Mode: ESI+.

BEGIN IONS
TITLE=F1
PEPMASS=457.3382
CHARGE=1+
95.086 100 C7H11+
121.101 76 C9H13+
187.148 75 C14H19+
175.148 70 C13H19+
107.086 67 C8H11+
109.101 66 C8H13+
147.117 64 C11H15+
81.070 62 C6H9+
159.117 62 C12H15+
161.133 61 C12H17+
133.101 60 C10H13+
119.086 58 C9H11+
163.148 58 C12H19+
173.133 58 C13H17+
145.101 54 C11H13+
149.096 49 C10H13O+
189.164 48 C14H21+
201.164 45 C15H21+
149.133 43 C11H17+
135.117 42 C10H15+
177.164 42 C13H21+
105.070 38 C8H9+
185.133 36 C14H17+
199.148 36 C15H19+
189.128 34 C13H17O+
191.143 33 C13H19O+
123.117 29 C9H15+
205.159 28 C14H21O+
93.070 27 C7H9+
188.152 25
131.085 25 C10H11+
213.163 25 C16H21+
69.070 23 C5H9+
140.068 22 C5H8N4O+•
231.138 22 C15H19O2+
171.117 22 C13H15+
END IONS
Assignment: Ion formula probably C23H45N4O5+. This spectrum alone may not be enough to confirm it. It comes off at 4.6 min.

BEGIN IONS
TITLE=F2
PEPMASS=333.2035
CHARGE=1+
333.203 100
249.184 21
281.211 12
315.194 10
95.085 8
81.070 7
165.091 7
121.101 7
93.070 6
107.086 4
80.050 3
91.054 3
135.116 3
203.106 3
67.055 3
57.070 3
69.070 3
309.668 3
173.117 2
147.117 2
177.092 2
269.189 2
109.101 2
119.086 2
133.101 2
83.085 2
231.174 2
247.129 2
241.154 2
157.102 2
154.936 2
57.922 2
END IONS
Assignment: Neutral losses: H2O to 315.194, CH2O2 + H2O to 269.189. Fragments with one fitting formula: 147.117 C11H15+, 135.116 C10H15+, 133.101 C10H13+, 121.101 C9H13+, 119.086 C9H11+, 109.101 C8H13+, 107.086 C8H11+, 95.085 C7H11+, 93.070 C7H9+, 91.054 C7H7+, 83.085 C6H11+, 81.070 C6H9+, 80.050 C5H6N+, 69.070 C5H9+, 67.055 C5H7+, 57.070 C4H9+. Ranked ion formulas (unconfirmed): C18H30NaO4+ 0.43. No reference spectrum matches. It comes off at 4.6 min.

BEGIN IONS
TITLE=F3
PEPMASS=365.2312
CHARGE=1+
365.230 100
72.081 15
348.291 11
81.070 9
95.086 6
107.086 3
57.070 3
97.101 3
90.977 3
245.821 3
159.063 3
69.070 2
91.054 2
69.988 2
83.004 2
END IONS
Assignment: Ion formula probably C21H33O5+. A better scan would help confirm this. It comes off at 4.6 min.

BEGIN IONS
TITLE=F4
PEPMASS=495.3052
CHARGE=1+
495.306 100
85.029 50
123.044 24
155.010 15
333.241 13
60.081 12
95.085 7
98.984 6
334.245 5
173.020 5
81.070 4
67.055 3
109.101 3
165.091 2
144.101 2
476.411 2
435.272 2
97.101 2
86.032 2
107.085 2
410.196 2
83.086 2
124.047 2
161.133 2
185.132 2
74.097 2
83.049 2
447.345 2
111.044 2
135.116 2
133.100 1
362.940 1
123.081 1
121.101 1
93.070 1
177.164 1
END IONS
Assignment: Fragments with one fitting formula: 109.101 C8H13+, 95.085 C7H11+, 85.029 C4H5O2+, 81.070 C6H9+, 67.055 C5H7+, 60.081 C3H10N+. Often a marker: 85.029 (the acylcarnitine marker); isomers are possible. Formula: undetermined. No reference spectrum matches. It comes off at 4.6 min.

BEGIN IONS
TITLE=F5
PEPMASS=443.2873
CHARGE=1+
443.288 100 C24H40N2NaO4+ (precursor)
85.029 15 C4H5O2+
60.081 3 C3H10N+
95.086 2 C7H11+
153.100 2 C6H14N2NaO+
81.070 1 C6H9+
69.070 1 C5H9+
109.101 1 C8H13+
235.105 1 C10H16N2NaO3+
121.101 1 C9H13+
149.097 1 C10H13O+
97.101 1 C7H13+
107.086 1 C8H11+
119.086 1 C9H11+
161.133 1 C12H17+
425.278 1 C24H38N2NaO3+ loss of H2O
144.102 1 C7H14NO2+
83.086 1 C6H11+
135.117 1 C10H15+
123.117 1 C9H15+
149.133 1 C11H17+
175.148 1 C13H19+
147.117 1 C11H15+
173.132 1 C13H17+
189.164 1 C14H21+
86.032 1
93.070 1
67.055 1
163.148 1
END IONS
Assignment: C24H40N2NaO4+; most likely C24H40N2O4 as [M+Na]+. No structure assigned. Another ion of the same compound would help confirm this. It comes off at 4.6 min.

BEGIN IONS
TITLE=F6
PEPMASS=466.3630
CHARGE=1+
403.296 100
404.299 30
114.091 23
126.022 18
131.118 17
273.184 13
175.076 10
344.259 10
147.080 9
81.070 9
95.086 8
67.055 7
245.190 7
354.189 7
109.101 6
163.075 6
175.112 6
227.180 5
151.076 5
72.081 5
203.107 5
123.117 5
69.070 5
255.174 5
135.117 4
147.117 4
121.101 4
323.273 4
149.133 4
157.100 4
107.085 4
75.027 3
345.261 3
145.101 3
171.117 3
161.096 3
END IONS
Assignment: Fragments with one fitting formula: 109.101 C8H13+, 95.086 C7H11+, 81.070 C6H9+, 72.081 C4H10N+, 67.055 C5H7+. Ranked ion formulas (unconfirmed): C26H48N3O4+ 0.12. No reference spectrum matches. It comes off at 4.6 min.

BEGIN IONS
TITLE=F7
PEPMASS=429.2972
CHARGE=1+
411.286 100
107.086 58 C8H11+
145.101 55 C11H13+
253.195 52 C19H25+ loss of C8H16O4
95.086 44 C7H11+
159.117 42 C12H15+
147.117 40 C11H15+
161.133 40 C12H17+
213.164 39 C16H21+
119.086 38 C9H11+
429.299 38 C27H41O4+ (precursor)
133.101 37 C10H13+
412.289 37
81.070 35 C6H9+
93.070 33 C7H9+
121.101 29 C9H13+
171.117 28 C13H15+
383.294 27 C26H39O2+ loss of CH2O2
109.101 26 C8H13+
185.133 24 C14H17+
157.101 24 C12H13+
199.149 23 C15H19+
227.179 23 C17H23+
187.149 22 C14H19+
143.086 22 C11H11+
173.133 21 C13H17+
105.070 21 C8H9+
135.117 21 C10H15+
281.226 17 C21H29+ loss of C6H12O4
271.205 16 C19H27O+ loss of C8H14O3
201.164 16 C15H21+
225.164 15 C17H21+
254.200 14
211.148 14 C16H19+
149.133 14 C11H17+
69.070 14 C5H9+
END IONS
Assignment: Ion formula C27H41O4+; adduct and structure open. Likely class: Steroids and steroid derivatives. It comes off at 4.6 min.

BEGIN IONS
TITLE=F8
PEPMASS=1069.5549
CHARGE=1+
145.050 100 C6H9O4+
423.362 99 C30H47O+
85.029 84 C4H5O2+
127.039 57 C6H7O3+
141.018 38 C6H5O4+
95.086 35 C7H11+
201.164 31 C15H21+
203.180 29 C15H23+
217.195 29 C16H25+
109.101 28 C8H13+
424.366 27
71.049 27 C4H7O+
405.351 26 C30H45+
177.164 25 C13H21+
129.055 22 C6H9O3+
189.164 20 C14H21+
101.023 18 C4H5O3+
175.148 17 C13H19+
121.101 16 C9H13+
149.133 16 C11H17+
161.133 16 C12H17+
135.117 16 C10H15+
107.086 15 C8H11+
147.117 14 C11H15+
133.101 14 C10H13+
163.148 14 C12H19+
191.179 13 C14H23+
119.086 12 C9H11+
123.117 12 C9H15+
187.148 11 C14H19+
215.180 11 C16H23+
71.013 11 C3H3O2+
111.044 11 C6H7O2+
205.159 11 C14H21O+
81.070 11 C6H9+
229.195 11 C17H25+
END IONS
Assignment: [M+H]+ of C54H84O21; probably Soyasaponin bg, CC1=C(O)C(=O)CC(OC2CC(C)(C)CC3C4=CCC5C6(C)CCC(OC7OC(C(=O)O)C(O)C(O)C7OC7OC(CO)C(O)C(O)C7OC7OC(C)C(O)C(O)C7O)C(C)(CO)C6CCC5(C)C4(C)CCC23C)O1 or a near isomer. It comes off at 4.6 min.
Possible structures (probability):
Soyasaponin bg, CC1=C(O)C(=O)CC(OC2CC(C)(C)CC3C4=CCC5C6(C)CCC(OC7OC(C(=O)O)C(O)C(O)C7OC7OC(CO)C(O)C(O)C7OC7OC(C)C(O)C(O)C7O)C(C)(CO)C6CCC5(C)C4(C)CCC23C)O1 as [M+H]+: 0.21
Primulic acid, CC1OC(OC2C(OC3CCC4(C)C(CCC5(C)C4CC=C4C6CC(C)(C)CCC6(CO)C(O)CC45C)C3(C)C)OC(C(=O)O)C(OC3OC(COC4OC(CO)C(O)C(O)C4O)C(O)C(O)C3O)C2O)C(O)C(O)C1O as [M+H-2H2O]+: 0.03
not listed: 0.76

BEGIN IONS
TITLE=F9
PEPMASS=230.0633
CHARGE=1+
230.064 100 C13H12NOS+ (precursor)
202.032 12 C11H8NOS+ loss of C2H4
149.071 3
203.035 2
148.087 2
189.114 1
107.060 1
211.127 1
190.096 1
197.084 1
81.070 1
109.065 1 C7H9O+ loss of C6H3NS
202.068 1 C12H12NS+ loss of CO
82.065 1 C5H8N+ loss of C8H4OS
END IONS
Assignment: C13H12NOS+; most likely C13H11NOS as [M+H]+. No structure assigned. A better scan would help confirm this. It comes off at 4.6 min.
Possible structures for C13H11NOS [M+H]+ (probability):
CCN1C(=O)c2cccc3c(S)ccc1c23 (in silico): 0.11
not listed: 0.89

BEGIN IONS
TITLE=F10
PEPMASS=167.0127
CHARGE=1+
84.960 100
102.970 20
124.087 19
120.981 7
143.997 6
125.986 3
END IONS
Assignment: Reads as calcium adduct ion (CaC5H7N2O2+). It comes off at 4.6 min.

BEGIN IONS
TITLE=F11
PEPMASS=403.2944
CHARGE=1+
277.216 100 C18H29O2+ loss of C6H10N2O
126.022 65
403.296 59 C24H39N2O3+ (precursor)
81.070 44 C6H9+
95.086 33 C7H11+
121.101 32 C9H13+
109.102 32 C8H13+
135.117 29 C10H15+
93.070 29 C7H9+
278.219 27
67.055 25 C5H7+
107.086 25 C8H11+
114.092 24 C6H12NO+
133.101 20 C10H13+
72.081 19 C4H10N+
119.086 19 C9H11+
123.117 11 C9H15+
273.186 10 C18H25O2+ loss of C6H14N2O
145.101 10 C11H13+
79.054 9 C6H7+
131.085 9 C10H11+
91.054 9 C7H7+
149.132 8 C11H17+
163.075 8 C10H11O2+
147.081 8 C10H11O+
131.118 7 C6H15N2O+
55.055 7 C4H7+
147.117 7 C11H15+
159.117 7 C12H15+
69.070 7 C5H9+
161.133 7 C12H17+
161.097 6 C11H13O+
89.107 6 C4H13N2+
259.204 6
175.148 6 C13H19+
105.070 6 C8H9+
END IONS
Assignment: Ion formula probably C24H39N2O3+. Another ion of the same compound would help confirm this. It comes off at 4.6 min.

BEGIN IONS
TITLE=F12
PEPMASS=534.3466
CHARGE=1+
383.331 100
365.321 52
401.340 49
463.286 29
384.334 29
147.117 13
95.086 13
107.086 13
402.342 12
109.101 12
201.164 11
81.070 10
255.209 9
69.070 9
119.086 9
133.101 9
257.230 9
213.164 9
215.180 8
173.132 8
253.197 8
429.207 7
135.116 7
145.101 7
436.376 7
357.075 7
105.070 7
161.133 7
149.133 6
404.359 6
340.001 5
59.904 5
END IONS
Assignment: C27H52NO7S+; most likely C27H48O7S as [M+NH4]+. No structure assigned. It comes off at 4.6 min.

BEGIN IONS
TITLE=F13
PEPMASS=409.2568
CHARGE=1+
409.257 100 C21H38NaO6+ (precursor)
369.171 33
169.026 25
95.086 21 C7H11+
351.161 21
98.984 17
81.070 17 C6H9+
113.000 17
109.101 16 C8H13+
145.101 8 C11H13+
133.101 8 C10H13+
357.278 8
147.117 7 C11H15+
135.080 7 C9H11O+
189.164 7 C14H21+
231.068 6
67.055 6 C5H7+
355.265 6
131.086 6 C10H11+
135.117 6 C10H15+
279.231 6
99.081 6 C6H11O+
107.086 6 C8H11+
175.149 6 C13H19+
105.070 6 C8H9+
114.066 6
121.101 5 C9H13+
159.116 5 C12H15+
187.149 5 C14H19+
119.086 5 C9H11+
161.132 5 C12H17+
93.070 5 C7H9+
194.145 5
123.043 5
109.028 5 C6H5O2+
123.116 5 C9H15+
END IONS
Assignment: C21H38NaO6+; most likely C21H38O6 as [M+Na]+. No structure assigned. Another ion of the same compound would help confirm this. It comes off at 4.6 min.

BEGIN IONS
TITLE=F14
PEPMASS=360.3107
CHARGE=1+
279.232 100 C18H31O2+ loss of C2H11NO2
81.070 73 C6H9+
95.086 68 C7H11+
109.101 48 C8H13+
67.055 41 C5H7+
123.117 37 C9H15+
297.241 34 C18H33O3+ loss of C2H9NO
261.221 33 C18H29O+ loss of C2H13NO3
280.235 24
121.101 24 C9H13+
161.133 23 C12H17+ loss of C8H25NO4
173.117 22 C9H17O3+ loss of C11H25NO
243.211 12 C18H27+ loss of C2H15NO4
97.101 11 C7H13+
119.085 10 C9H11+
137.132 10 C10H17+
149.132 10 C11H17+
179.144 9 C12H19O+ loss of C8H23NO3
69.070 9 C5H9+
83.086 9 C6H11+
135.117 9 C10H15+
107.085 8 C8H11+
133.101 8 C10H13+
145.102 8 C11H13+
155.107 8 C9H15O2+
82.073 7
175.148 6 C13H19+ loss of C7H23NO4
173.131 6
147.117 6 C11H15+
123.081 5 C8H11O+
55.055 5 C4H7+
262.224 5
96.088 5
148.119 5
99.081 5 C6H11O+
126.068 5
END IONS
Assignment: C20H42NO4+; most likely C20H38O4 as [M+NH4]+. No structure assigned. It comes off at 4.7 min.

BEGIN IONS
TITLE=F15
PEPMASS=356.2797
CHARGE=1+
356.280 100 C20H38NO4+ (precursor)
60.045 28 C2H6NO+
95.086 25 C7H11+
81.070 23 C6H9+
109.101 16 C8H13+
314.268 13 C18H36NO3+ loss of C2H2O
67.055 11 C5H7+
135.117 10 C10H15+
121.101 10 C9H13+
147.117 9 C11H15+
161.133 8 C12H17+ loss of C8H21NO4
296.258 8 C18H34NO2+ loss of C2H4O2
107.086 8 C8H11+
123.117 7 C9H15+
149.133 7 C11H17+
133.101 6 C10H13+
158.154 6 C9H20NO+ loss of C11H18O3
93.070 6 C7H9+
119.086 5 C9H11+
261.185 5 C17H25O2+ loss of C3H13NO2
175.148 5 C13H19+ loss of C7H19NO4
69.070 5 C5H9+
215.180 5
83.086 4 C6H11+
154.123 4 C9H16NO+
201.164 4
243.211 4 C18H27+ loss of C2H11NO4
105.070 3 C8H9+
97.101 3 C7H13+
145.101 3 C11H13+
279.231 3 C18H31O2+ loss of C2H7NO2
172.133 3 C9H18NO2+ loss of C11H20O2
261.221 3 C18H29O+ loss of C2H9NO3
173.133 3 C13H17+ loss of C7H21NO4
315.272 3
159.117 3 C12H15+ loss of C8H23NO4
END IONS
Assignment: C20H38NO4+; most likely C20H37NO4 as [M+H]+. No structure assigned. It comes off at 4.7 min.

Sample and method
Source: Mus musculus
Instrument: Q Exactive
Study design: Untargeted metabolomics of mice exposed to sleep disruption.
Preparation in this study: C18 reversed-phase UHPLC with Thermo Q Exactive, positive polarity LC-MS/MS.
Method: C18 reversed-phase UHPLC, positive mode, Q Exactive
Treatment: sleep disruption (group not specified)
Strain: C57BL/6N
Project: ONR MouseStudy
